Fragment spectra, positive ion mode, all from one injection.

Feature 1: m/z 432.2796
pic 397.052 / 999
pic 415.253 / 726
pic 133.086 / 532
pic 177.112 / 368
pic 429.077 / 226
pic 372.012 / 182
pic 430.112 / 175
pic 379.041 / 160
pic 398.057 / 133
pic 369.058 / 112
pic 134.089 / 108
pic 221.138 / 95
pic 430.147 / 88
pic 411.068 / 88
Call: Neutral losses: NH3 to 415.253. Ion formula probably C18H42NO10+. A better scan would help confirm this. Much of the strong signal is not assigned to this ion. Retention 128 s.

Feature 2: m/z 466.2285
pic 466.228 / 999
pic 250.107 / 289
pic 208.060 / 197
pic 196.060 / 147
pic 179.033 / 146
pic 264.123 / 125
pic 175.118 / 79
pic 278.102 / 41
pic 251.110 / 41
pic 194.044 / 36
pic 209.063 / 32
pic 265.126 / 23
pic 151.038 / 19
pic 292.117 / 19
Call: Formula: undetermined. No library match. Retention 129 s.

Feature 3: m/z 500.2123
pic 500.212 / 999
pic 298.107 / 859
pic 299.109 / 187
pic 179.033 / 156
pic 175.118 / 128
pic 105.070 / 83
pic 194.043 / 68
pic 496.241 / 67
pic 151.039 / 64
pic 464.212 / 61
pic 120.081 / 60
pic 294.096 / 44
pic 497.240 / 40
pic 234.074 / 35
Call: Likely formula C24H29N5O7 ([M+H]+, ion C24H30N5O7+). Retention 140 s.

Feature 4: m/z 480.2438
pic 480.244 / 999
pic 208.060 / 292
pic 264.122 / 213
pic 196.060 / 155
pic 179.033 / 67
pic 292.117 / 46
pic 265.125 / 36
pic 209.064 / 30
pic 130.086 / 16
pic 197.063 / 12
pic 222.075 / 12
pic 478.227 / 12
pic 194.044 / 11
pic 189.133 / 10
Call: Small ions: 130.086 C6H12NO2+. Formula: undetermined. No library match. Retention 148 s.

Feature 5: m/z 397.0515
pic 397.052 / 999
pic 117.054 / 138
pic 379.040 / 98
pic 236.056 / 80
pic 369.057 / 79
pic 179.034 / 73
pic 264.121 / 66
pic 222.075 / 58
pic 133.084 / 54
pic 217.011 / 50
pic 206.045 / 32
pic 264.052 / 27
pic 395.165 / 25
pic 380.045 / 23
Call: Neutral losses: H2O to 379.040, CO to 369.057. Ion formula probably C18H14NaO9+. This ion alone may not settle the call. Retention 200 s.

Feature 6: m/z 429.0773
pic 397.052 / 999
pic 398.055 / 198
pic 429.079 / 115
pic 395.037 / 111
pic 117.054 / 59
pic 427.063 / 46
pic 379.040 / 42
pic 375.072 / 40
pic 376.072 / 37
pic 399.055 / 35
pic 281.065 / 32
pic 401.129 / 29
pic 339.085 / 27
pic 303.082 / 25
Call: Neutral losses: CH4O to 397.052. Likely formula C19H18O10 ([M+Na]+, ion C19H18NaO10+). Retention 207 s.
Chance of each structure for C19H18O10 [M+Na]+: Aspermicrone A, COC1OC2(OCc3c(C)c(O)c(O)c(O)c32)C(=O)c2c(O)c(O)c(O)c(C)c21 10% | something else 90%

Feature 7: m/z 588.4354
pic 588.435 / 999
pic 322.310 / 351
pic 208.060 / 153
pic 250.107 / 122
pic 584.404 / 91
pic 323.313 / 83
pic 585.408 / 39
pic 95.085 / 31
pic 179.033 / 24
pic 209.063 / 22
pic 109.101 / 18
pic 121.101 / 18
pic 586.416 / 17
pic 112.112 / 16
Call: Small ions: 121.101 C9H13+, 109.101 C8H13+, 95.085 C7H11+. Formula: undetermined. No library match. Retention 362 s.

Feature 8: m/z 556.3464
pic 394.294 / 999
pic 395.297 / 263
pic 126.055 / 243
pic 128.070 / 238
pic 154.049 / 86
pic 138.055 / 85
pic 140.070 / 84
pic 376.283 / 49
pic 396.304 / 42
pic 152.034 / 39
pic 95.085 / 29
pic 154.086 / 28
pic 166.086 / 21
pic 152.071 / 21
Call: Neutral losses: C6H10O5 to 394.294. Ion formula probably C29H50NO9+. Retention 369 s.

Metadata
Source given for the study: culture-fungus
MS platform: maXis
Method: maXis QTOF LC-MS
Medium: rice
Material: fungal culture extract on rice medium
Title: Deep Sea Marine Fungus VLC Fractions
